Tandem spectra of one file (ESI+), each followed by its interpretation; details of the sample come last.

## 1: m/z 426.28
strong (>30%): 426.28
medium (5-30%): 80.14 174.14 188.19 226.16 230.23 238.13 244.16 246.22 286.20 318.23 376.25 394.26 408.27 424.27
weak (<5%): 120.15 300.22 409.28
Best ion formula, uncertain: C23H40NO6+. The call may need more than this one scan. Estimated probability 0.51. tR 455 s.

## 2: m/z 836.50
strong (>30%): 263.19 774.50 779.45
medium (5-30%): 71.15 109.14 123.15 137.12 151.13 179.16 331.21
Best ion formula, uncertain: C41H74NO16+. Another ion of the same compound would help confirm this. tR 576 s.

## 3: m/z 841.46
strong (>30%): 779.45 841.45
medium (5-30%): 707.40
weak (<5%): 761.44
Ion C41H70NaO16+, likely [M+Na]+ of C41H70O16; structure open. A better scan would help confirm this. Estimated probability 0.71. tR 576 s.
Ranked candidates for C41H70O16 [M+Na]+: COC1CC(CC2OC(O)(C(O)C(=O)O)C(C)C(OC)C2(C)OC)OC2(OC(C)(C3CCC(C4CCC(C5OC(C)(O)C(C)C(O)C5C)O4)O3)C(OC)C2C)C1C 28%; something else 72%

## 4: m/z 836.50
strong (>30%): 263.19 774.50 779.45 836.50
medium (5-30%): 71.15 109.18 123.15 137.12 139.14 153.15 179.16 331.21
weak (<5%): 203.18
Best ion formula, uncertain: C41H74NO16+. Another ion of the same compound would help confirm this. tR 577 s.

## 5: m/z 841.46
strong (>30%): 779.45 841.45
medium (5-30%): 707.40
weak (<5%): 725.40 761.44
Ion C41H70NaO16+, likely [M+Na]+ of C41H70O16; structure open. A better scan would help confirm this. Estimated probability 0.72. tR 578 s.
Ranked candidates for C41H70O16 [M+Na]+: COC1CC(CC2OC(O)(C(O)C(=O)O)C(C)C(OC)C2(C)OC)OC2(OC(C)(C3CCC(C4CCC(C5OC(C)(O)C(C)C(O)C5C)O4)O3)C(OC)C2C)C1C 32%; something else 68%

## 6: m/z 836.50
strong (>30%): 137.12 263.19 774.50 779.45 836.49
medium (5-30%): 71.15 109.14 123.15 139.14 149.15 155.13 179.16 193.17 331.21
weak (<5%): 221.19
Best ion formula, uncertain: C41H74NO16+. Another ion of the same compound would help confirm this. tR 578 s.

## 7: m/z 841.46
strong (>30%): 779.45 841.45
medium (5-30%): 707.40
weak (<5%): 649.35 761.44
Best ion formula, uncertain: C41H70NaO16+. A better scan would help confirm this. Estimated probability 0.73. tR 579 s.
Ranked candidates for C41H70O16 [M+Na]+: COC1CC(CC2OC(O)(C(O)C(=O)O)C(C)C(OC)C2(C)OC)OC2(OC(C)(C3CCC(C4CCC(C5OC(C)(O)C(C)C(O)C5C)O4)O3)C(OC)C2C)C1C 28%; something else 72%

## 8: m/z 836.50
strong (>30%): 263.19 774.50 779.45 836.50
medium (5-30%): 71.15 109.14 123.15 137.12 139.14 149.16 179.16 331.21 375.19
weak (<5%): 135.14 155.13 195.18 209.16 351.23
Best ion formula, uncertain: C41H74NO16+. Another ion of the same compound would help confirm this. tR 580 s.

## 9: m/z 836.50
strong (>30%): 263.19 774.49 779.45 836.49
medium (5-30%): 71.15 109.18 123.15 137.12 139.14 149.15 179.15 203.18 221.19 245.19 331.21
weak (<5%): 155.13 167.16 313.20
Best ion formula, uncertain: C41H74NO16+. Another ion of the same compound would help confirm this. tR 581 s.

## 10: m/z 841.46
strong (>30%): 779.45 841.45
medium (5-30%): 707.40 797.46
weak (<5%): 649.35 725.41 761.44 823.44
Ion C41H70NaO16+, likely [M+Na]+ of C41H70O16; structure open. A better scan would help confirm this. Estimated probability 0.70. tR 582 s.
Ranked candidates for C41H70O16 [M+Na]+: COC1CC(CC2OC(O)(C(O)C(=O)O)C(C)C(OC)C2(C)OC)OC2(OC(C)(C3CCC(C4CCC(C5OC(C)(O)C(C)C(O)C5C)O4)O3)C(OC)C2C)C1C 28%; something else 72%

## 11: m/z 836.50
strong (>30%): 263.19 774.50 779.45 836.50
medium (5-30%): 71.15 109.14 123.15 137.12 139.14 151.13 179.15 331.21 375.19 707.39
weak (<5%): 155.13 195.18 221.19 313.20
Best ion formula, uncertain: C41H74NO16+. Another ion of the same compound would help confirm this. tR 582 s.

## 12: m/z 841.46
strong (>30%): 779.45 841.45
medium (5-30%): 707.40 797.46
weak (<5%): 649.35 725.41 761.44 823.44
Ion C41H70NaO16+, likely [M+Na]+ of C41H70O16; structure open. A better scan would help confirm this. Estimated probability 0.71. tR 584 s.
Ranked candidates for C41H70O16 [M+Na]+: COC1CC(CC2OC(O)(C(O)C(=O)O)C(C)C(OC)C2(C)OC)OC2(OC(C)(C3CCC(C4CCC(C5OC(C)(O)C(C)C(O)C5C)O4)O3)C(OC)C2C)C1C 32%; something else 68%

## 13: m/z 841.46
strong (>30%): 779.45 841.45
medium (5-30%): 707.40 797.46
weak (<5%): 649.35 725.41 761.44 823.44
Best ion formula, uncertain: C41H70NaO16+. A better scan would help confirm this. Estimated probability 0.74. tR 585 s.
Ranked candidates for C41H70O16 [M+Na]+: COC1CC(CC2OC(O)(C(O)C(=O)O)C(C)C(OC)C2(C)OC)OC2(OC(C)(C3CCC(C4CCC(C5OC(C)(O)C(C)C(O)C5C)O4)O3)C(OC)C2C)C1C 28%; something else 72%

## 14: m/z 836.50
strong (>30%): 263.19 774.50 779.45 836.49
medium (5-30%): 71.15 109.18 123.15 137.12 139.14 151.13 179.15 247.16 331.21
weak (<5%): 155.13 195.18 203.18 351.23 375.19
Best ion formula, uncertain: C41H74NO16+. Another ion of the same compound would help confirm this. Estimated probability 0.65. tR 585 s.

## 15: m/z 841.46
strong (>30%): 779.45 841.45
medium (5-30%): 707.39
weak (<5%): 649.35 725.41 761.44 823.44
Best ion formula, uncertain: C41H70NaO16+. A better scan would help confirm this. Estimated probability 0.71. tR 586 s.
Ranked candidates for C41H70O16 [M+Na]+: COC1CC(CC2OC(O)(C(O)C(=O)O)C(C)C(OC)C2(C)OC)OC2(OC(C)(C3CCC(C4CCC(C5OC(C)(O)C(C)C(O)C5C)O4)O3)C(OC)C2C)C1C 28%; something else 72%

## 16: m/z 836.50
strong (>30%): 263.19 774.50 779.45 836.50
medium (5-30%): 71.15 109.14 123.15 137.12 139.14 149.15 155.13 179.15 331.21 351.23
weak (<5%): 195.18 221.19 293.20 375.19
Best ion formula, uncertain: C41H74NO16+. Another ion of the same compound would help confirm this. tR 587 s.

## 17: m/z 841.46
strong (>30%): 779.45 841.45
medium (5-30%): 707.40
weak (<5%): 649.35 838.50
Ion C41H70NaO16+, likely [M+Na]+ of C41H70O16; structure open. A better scan would help confirm this. Estimated probability 0.71. tR 588 s.
Ranked candidates for C41H70O16 [M+Na]+: COC1CC(CC2OC(O)(C(O)C(=O)O)C(C)C(OC)C2(C)OC)OC2(OC(C)(C3CCC(C4CCC(C5OC(C)(O)C(C)C(O)C5C)O4)O3)C(OC)C2C)C1C 28%; something else 72%

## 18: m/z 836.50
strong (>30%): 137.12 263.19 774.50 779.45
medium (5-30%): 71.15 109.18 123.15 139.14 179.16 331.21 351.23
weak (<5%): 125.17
Best ion formula, uncertain: C41H74NO16+. Another ion of the same compound would help confirm this. tR 588 s.

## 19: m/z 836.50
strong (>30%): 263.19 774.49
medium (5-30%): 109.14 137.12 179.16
Best ion formula, uncertain: C41H74NO16+. Another ion of the same compound would help confirm this. tR 590 s.

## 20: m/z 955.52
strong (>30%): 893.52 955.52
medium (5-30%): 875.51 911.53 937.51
[M+Na]+ of C47H80O18; probably COC1CCC(OC2C(C)C(C3CCC(C4CCC(C5(C)OC6(OC(CC7OC(O)(C(O)C(=O)O)C(C)C(O)C7(C)OC)CC(OC)C6C)C(C)C5OC)O4)O3)OC(C)(O)C2C)OC1C or a near isomer. Likely class: Organooxygen compounds. A better scan would help confirm this. Estimated probability 0.81. tR 728 s.
Ranked candidates for C47H80O18 [M+Na]+: COC1CCC(OC2C(C)C(C3CCC(C4CCC(C5(C)OC6(OC(CC7OC(O)(C(O)C(=O)O)C(C)C(O)C7(C)OC)CC(OC)C6C)C(C)C5OC)O4)O3)OC(C)(O)C2C)OC1C 37%; COC1CCC(OC2C(C)C(C3CCC(C4CCC(C5(C)OC6(OC(CC7OC(O)(C(O)C(=O)O)C(C)C(OC)C7(C)O)CC(OC)C6C)C(C)C5OC)O4)O3)OC(C)(O)C2C)OC1C 19%; something else 44%

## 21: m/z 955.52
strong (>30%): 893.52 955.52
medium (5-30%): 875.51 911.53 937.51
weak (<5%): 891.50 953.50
[M+Na]+ of C47H80O18; probably COC1CCC(OC2C(C)C(C3CCC(C4CCC(C5(C)OC6(OC(CC7OC(O)(C(O)C(=O)O)C(C)C(O)C7(C)OC)CC(OC)C6C)C(C)C5OC)O4)O3)OC(C)(O)C2C)OC1C or a near isomer. Likely class: Organooxygen compounds. A better scan would help confirm this. Estimated probability 0.81. tR 729 s.
Ranked candidates for C47H80O18 [M+Na]+: COC1CCC(OC2C(C)C(C3CCC(C4CCC(C5(C)OC6(OC(CC7OC(O)(C(O)C(=O)O)C(C)C(O)C7(C)OC)CC(OC)C6C)C(C)C5OC)O4)O3)OC(C)(O)C2C)OC1C 37%; COC1CCC(OC2C(C)C(C3CCC(C4CCC(C5(C)OC6(OC(CC7OC(O)(C(O)C(=O)O)C(C)C(OC)C7(C)O)CC(OC)C6C)C(C)C5OC)O4)O3)OC(C)(O)C2C)OC1C 19%; something else 44%

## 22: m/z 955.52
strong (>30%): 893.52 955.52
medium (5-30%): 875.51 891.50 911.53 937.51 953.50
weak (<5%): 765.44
[M+Na]+ of C47H80O18; probably COC1CCC(OC2C(C)C(C3CCC(C4CCC(C5(C)OC6(OC(CC7OC(O)(C(O)C(=O)O)C(C)C(O)C7(C)OC)CC(OC)C6C)C(C)C5OC)O4)O3)OC(C)(O)C2C)OC1C or a near isomer. Likely class: Organooxygen compounds. A better scan would help confirm this. Estimated probability 0.81. tR 731 s.
Ranked candidates for C47H80O18 [M+Na]+: COC1CCC(OC2C(C)C(C3CCC(C4CCC(C5(C)OC6(OC(CC7OC(O)(C(O)C(=O)O)C(C)C(O)C7(C)OC)CC(OC)C6C)C(C)C5OC)O4)O3)OC(C)(O)C2C)OC1C 37%; COC1CCC(OC2C(C)C(C3CCC(C4CCC(C5(C)OC6(OC(CC7OC(O)(C(O)C(=O)O)C(C)C(OC)C7(C)O)CC(OC)C6C)C(C)C5OC)O4)O3)OC(C)(O)C2C)OC1C 19%; something else 44%

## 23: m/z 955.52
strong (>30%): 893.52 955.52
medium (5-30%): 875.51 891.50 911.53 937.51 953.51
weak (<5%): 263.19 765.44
[M+Na]+ of C47H80O18; probably COC1CCC(OC2C(C)C(C3CCC(C4CCC(C5(C)OC6(OC(CC7OC(O)(C(O)C(=O)O)C(C)C(O)C7(C)OC)CC(OC)C6C)C(C)C5OC)O4)O3)OC(C)(O)C2C)OC1C or a near isomer. Likely class: Organooxygen compounds. A better scan would help confirm this. Estimated probability 0.80. tR 732 s.
Ranked candidates for C47H80O18 [M+Na]+: COC1CCC(OC2C(C)C(C3CCC(C4CCC(C5(C)OC6(OC(CC7OC(O)(C(O)C(=O)O)C(C)C(O)C7(C)OC)CC(OC)C6C)C(C)C5OC)O4)O3)OC(C)(O)C2C)OC1C 37%; COC1CCC(OC2C(C)C(C3CCC(C4CCC(C5(C)OC6(OC(CC7OC(O)(C(O)C(=O)O)C(C)C(OC)C7(C)O)CC(OC)C6C)C(C)C5OC)O4)O3)OC(C)(O)C2C)OC1C 19%; something else 44%

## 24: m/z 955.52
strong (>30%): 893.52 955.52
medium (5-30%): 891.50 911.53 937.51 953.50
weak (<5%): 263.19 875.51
[M+Na]+ of C47H80O18; probably COC1CCC(OC2C(C)C(C3CCC(C4CCC(C5(C)OC6(OC(CC7OC(O)(C(O)C(=O)O)C(C)C(O)C7(C)OC)CC(OC)C6C)C(C)C5OC)O4)O3)OC(C)(O)C2C)OC1C or a near isomer. Likely class: Organooxygen compounds. A better scan would help confirm this. Estimated probability 0.81. tR 733 s.
Ranked candidates for C47H80O18 [M+Na]+: COC1CCC(OC2C(C)C(C3CCC(C4CCC(C5(C)OC6(OC(CC7OC(O)(C(O)C(=O)O)C(C)C(O)C7(C)OC)CC(OC)C6C)C(C)C5OC)O4)O3)OC(C)(O)C2C)OC1C 37%; COC1CCC(OC2C(C)C(C3CCC(C4CCC(C5(C)OC6(OC(CC7OC(O)(C(O)C(=O)O)C(C)C(OC)C7(C)O)CC(OC)C6C)C(C)C5OC)O4)O3)OC(C)(O)C2C)OC1C 19%; something else 44%

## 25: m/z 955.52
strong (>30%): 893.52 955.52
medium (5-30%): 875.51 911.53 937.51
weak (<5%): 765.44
[M+Na]+ of C47H80O18; probably COC1CCC(OC2C(C)C(C3CCC(C4CCC(C5(C)OC6(OC(CC7OC(O)(C(O)C(=O)O)C(C)C(O)C7(C)OC)CC(OC)C6C)C(C)C5OC)O4)O3)OC(C)(O)C2C)OC1C or a near isomer. Likely class: Organooxygen compounds. A better scan would help confirm this. Estimated probability 0.81. tR 735 s.
Ranked candidates for C47H80O18 [M+Na]+: COC1CCC(OC2C(C)C(C3CCC(C4CCC(C5(C)OC6(OC(CC7OC(O)(C(O)C(=O)O)C(C)C(O)C7(C)OC)CC(OC)C6C)C(C)C5OC)O4)O3)OC(C)(O)C2C)OC1C 37%; COC1CCC(OC2C(C)C(C3CCC(C4CCC(C5(C)OC6(OC(CC7OC(O)(C(O)C(=O)O)C(C)C(OC)C7(C)O)CC(OC)C6C)C(C)C5OC)O4)O3)OC(C)(O)C2C)OC1C 19%; something else 44%

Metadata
Sample origin: Streptomyces sp.
Medium: SM10
Material: culture supernatant and cell pellet extract
Strain: SCSIO 001680 (strain 63)
Time: 12 days
Method: positive mode LC-MS/MS
Dataset: Streptomyces sp. SCSIO 001680 associated with nudibranch
